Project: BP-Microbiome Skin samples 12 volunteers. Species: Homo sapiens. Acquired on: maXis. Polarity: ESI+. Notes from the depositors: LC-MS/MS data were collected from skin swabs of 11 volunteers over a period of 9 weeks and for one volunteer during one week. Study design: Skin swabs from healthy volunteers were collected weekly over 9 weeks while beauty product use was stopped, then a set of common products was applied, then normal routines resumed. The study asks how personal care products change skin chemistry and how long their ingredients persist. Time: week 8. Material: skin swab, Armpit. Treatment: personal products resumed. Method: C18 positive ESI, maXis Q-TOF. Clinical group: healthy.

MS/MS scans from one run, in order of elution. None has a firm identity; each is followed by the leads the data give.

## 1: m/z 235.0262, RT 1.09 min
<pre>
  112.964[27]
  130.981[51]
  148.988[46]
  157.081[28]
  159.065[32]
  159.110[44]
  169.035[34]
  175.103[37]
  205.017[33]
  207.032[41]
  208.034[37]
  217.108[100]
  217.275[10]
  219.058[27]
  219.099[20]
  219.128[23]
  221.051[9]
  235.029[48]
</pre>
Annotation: Neutral losses: CO to 207.032, CH2O to 205.017.

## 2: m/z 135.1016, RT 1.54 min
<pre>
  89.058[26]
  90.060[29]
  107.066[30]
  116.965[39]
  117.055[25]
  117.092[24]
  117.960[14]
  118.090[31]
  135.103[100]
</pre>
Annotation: Ion C6H15O3+, likely [M+H]+ of C6H14O3; structure open. Some main peaks are unassigned, so the spectrum may be mixed.

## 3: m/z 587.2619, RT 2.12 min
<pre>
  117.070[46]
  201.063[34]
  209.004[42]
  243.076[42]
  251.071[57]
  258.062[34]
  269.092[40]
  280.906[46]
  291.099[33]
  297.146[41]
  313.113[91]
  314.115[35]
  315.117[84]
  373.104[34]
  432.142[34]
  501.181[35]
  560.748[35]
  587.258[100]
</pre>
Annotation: Fragments with one fitting formula: 117.070 C9H9+.
